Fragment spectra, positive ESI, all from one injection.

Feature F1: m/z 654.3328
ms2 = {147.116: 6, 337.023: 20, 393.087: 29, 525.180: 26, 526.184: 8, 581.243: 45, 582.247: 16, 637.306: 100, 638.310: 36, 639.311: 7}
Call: Tentative formulas, best first: C27H53NNaO15+ (97% of fragment height). Neutral losses: NH3 to 637.306. Observed at 15.0 min.

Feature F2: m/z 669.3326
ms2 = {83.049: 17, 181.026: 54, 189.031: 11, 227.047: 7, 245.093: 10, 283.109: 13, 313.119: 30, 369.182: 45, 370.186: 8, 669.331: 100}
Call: Peaks explained: 369.182 C19H30O5P+, 313.119 C15H22O5P+, 181.026 C5H10O5P+. Best ion formula, uncertain: C34H55O9P2+. Observed at 14.8 min.

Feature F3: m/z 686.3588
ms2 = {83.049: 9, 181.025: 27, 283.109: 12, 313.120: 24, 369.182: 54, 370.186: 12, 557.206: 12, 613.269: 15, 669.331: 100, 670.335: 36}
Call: Likely formula C34H54O9P2 ([M+NH4]+, ion C34H58NO9P2+). Observed at 14.8 min.

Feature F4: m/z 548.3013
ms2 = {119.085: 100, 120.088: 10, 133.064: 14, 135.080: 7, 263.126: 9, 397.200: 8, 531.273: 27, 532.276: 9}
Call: Likely formula C33H38O6 ([M+NH4]+, ion C33H42NO6+). A better scan would help confirm this. Observed at 14.8 min.

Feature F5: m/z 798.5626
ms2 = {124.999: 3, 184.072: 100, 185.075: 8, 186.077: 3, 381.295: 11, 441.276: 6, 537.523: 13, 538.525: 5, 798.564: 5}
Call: Likely formula C44H80NO9P ([M+H]+, ion C44H81NO9P+). Observed at 15.5 min.

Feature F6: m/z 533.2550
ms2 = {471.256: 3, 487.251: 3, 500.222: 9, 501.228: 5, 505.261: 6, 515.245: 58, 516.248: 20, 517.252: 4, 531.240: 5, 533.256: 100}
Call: Best ion formula, uncertain: C33H33N4O3+. Observed at 15.2 min.

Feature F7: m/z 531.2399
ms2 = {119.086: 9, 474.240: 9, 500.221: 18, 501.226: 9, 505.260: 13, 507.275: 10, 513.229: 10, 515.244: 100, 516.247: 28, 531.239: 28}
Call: Best ion formula, uncertain: C33H31N4O3+. Another ion of the same compound would help confirm this. Observed at 15.4 min.

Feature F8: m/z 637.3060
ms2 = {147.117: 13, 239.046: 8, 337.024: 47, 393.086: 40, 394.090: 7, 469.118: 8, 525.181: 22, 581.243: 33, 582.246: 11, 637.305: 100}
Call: Best ion formula, uncertain: C33H51O8P2+. Observed at 15.0 min.

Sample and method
Organism or sample type: Axinella (sponge)
Preparation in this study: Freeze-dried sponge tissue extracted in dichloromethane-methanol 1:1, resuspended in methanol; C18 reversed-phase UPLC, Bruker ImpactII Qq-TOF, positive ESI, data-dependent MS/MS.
Setting: Solomon Islands
Material: frozen sponge tissue
Extract: dichloromethane-methanol (1:1)
Method: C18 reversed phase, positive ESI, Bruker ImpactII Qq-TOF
Dataset: Mass spec data for marine sponges of disparate phylogeny
